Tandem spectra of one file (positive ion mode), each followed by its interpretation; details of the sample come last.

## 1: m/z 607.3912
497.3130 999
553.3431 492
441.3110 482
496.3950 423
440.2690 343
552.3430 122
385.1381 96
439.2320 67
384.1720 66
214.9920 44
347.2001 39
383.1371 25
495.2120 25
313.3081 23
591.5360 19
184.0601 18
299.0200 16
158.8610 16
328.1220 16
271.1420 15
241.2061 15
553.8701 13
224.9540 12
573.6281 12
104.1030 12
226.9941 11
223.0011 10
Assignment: Best ion formula, uncertain: C38H56O4P+. This scan alone may not settle the call. It comes off at 1427 s.

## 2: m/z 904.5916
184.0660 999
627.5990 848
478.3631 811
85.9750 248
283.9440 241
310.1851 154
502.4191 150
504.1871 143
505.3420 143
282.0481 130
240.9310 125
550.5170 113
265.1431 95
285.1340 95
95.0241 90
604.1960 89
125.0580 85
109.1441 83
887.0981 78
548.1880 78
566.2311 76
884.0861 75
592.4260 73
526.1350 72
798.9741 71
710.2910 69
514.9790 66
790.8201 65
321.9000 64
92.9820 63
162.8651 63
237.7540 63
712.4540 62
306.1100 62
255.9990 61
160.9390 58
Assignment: Best ion formula, uncertain: C47H87NO13P+. It comes off at 1427 s.
Fragment ions: 92.9820 CHO5+; 255.9990 C9H7NO6P+; 265.1431 C15H21O4+; 283.9440 C5H3NO11P+; 306.1100 C12H21NO6P+; 310.1851 C13H28NO7+; 478.3631 C25H53NO5P+; 505.3420 C30H50O4P+; 550.5170 C35H68NO3+; 712.4540 C38H67NO9P+

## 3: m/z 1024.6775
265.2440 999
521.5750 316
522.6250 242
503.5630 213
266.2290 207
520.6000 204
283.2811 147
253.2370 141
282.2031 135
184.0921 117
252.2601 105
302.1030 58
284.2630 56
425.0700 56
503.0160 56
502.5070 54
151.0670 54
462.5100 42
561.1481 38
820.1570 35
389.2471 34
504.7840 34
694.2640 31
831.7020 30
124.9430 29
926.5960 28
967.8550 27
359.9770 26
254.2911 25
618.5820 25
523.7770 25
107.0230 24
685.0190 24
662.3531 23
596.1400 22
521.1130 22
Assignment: Best ion formula, uncertain: C52H98NO18+. This scan alone may not settle the call. Much of the strong signal is not assigned to this ion. It comes off at 1427 s.

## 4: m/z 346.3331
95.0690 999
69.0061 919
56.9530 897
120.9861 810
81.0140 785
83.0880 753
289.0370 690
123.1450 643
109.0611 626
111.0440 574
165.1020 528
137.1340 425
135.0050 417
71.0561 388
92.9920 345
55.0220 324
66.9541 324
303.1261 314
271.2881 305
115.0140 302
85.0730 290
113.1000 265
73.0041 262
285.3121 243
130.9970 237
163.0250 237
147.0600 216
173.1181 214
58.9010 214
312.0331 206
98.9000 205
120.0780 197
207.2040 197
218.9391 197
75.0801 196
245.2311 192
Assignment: Unassigned. It comes off at 1428 s.

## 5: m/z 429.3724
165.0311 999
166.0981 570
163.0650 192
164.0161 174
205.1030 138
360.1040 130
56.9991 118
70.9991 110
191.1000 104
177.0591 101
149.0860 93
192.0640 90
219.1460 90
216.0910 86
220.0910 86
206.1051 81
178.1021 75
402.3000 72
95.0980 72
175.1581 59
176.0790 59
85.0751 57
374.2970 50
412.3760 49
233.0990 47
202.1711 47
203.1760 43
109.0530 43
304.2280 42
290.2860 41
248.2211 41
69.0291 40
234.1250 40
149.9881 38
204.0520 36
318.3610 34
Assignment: Composition C29H49O2+; not identified further. This scan alone may not settle the call. Much of the strong signal is not assigned to this ion. It comes off at 1428 s.

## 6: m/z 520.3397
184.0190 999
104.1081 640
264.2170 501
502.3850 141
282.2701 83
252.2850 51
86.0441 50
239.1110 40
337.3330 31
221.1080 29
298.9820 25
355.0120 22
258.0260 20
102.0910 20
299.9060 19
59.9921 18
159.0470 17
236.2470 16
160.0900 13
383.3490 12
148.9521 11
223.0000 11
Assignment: Best ion formula, uncertain: C26H51NO7P+. It comes off at 1428 s.

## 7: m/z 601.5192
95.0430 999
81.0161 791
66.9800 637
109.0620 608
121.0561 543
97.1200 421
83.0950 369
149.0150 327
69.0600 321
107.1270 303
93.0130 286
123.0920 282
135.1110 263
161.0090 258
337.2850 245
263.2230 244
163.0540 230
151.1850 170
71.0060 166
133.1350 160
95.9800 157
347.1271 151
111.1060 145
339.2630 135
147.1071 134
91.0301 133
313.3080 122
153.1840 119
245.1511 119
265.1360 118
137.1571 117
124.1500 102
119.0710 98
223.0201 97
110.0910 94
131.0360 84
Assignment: Composition C39H69O4+; not identified further. This scan alone may not settle the call. Much of the strong signal is not assigned to this ion. It comes off at 1428 s.

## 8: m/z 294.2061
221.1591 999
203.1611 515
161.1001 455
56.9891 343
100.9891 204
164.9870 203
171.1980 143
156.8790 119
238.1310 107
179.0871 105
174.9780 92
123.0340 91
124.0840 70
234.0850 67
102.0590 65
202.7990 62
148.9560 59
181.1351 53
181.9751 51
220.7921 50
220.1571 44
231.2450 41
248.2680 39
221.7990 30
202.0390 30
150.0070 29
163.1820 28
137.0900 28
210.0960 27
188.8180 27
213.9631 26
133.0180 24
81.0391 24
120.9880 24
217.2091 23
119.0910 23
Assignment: Best ion formula, uncertain: C17H28NO3+. Much of the strong signal is not assigned to this ion. It comes off at 1428 s.

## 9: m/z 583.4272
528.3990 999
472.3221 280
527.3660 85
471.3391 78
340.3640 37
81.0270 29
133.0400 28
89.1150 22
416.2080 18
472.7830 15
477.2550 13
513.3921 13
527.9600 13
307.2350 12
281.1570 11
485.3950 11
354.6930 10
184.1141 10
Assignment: Best ion formula, uncertain: C37H60O3P+. This scan alone may not settle the call. It comes off at 1428 s.

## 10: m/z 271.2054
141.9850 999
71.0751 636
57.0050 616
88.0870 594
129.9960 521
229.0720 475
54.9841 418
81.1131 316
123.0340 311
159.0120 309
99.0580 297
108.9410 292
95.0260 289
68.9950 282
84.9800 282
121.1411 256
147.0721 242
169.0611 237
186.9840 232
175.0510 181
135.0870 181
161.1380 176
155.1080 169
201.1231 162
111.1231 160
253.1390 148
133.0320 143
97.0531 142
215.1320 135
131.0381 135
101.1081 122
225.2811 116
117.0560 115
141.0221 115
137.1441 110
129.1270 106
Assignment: Unassigned. It comes off at 1429 s.

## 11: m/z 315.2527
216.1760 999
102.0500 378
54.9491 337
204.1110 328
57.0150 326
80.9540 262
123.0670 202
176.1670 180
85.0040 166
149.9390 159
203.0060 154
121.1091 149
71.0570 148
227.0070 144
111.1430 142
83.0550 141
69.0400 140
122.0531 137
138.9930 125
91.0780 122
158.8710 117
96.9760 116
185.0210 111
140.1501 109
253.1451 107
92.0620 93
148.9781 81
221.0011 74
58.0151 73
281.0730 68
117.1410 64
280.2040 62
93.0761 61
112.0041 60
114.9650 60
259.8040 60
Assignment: Best ion formula, uncertain: C18H35O4+. This scan alone may not settle the call. Much of the strong signal is not assigned to this ion. It comes off at 1429 s.

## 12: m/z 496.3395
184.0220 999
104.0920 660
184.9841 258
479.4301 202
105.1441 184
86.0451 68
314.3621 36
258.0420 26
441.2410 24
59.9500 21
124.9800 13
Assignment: Composition C24H51NO7P+; not identified further. This scan alone may not settle the call. Much of the strong signal is not assigned to this ion. It comes off at 1430 s.

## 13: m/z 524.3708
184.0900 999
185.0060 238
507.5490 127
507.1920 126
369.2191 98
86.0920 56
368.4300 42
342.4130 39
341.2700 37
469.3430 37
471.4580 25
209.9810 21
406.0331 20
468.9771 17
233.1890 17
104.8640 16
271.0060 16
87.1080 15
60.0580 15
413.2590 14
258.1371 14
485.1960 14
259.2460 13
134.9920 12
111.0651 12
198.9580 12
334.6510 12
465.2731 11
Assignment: Best ion formula, uncertain: C26H55NO7P+. This scan alone may not settle the call. It comes off at 1431 s.

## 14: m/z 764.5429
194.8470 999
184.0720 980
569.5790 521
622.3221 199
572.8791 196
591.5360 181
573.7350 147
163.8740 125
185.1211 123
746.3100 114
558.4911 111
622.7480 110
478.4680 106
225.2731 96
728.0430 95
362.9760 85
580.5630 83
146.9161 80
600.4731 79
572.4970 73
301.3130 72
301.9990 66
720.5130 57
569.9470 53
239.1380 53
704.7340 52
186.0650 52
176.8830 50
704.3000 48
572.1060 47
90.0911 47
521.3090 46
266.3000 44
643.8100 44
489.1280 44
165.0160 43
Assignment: Best ion formula, uncertain: C40H79NO10P+. It comes off at 1431 s.

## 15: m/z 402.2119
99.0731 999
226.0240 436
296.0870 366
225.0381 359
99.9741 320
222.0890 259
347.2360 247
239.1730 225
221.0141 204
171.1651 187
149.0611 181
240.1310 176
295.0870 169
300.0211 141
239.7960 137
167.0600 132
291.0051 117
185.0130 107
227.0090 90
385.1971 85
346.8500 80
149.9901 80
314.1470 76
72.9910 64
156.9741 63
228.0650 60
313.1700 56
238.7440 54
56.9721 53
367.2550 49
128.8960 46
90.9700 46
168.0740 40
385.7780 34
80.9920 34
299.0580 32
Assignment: Likely siloxane background ion. This scan alone may not settle the call. It comes off at 1431 s.

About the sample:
Organism: Homo sapiens
Acquired on: Orbitrap Eclipse
Sample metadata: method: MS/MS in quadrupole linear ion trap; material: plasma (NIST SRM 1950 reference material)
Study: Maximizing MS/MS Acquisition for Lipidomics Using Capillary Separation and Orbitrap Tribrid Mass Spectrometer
Tags: lipidomics, nanoLC, tribrid instrument
MassIVE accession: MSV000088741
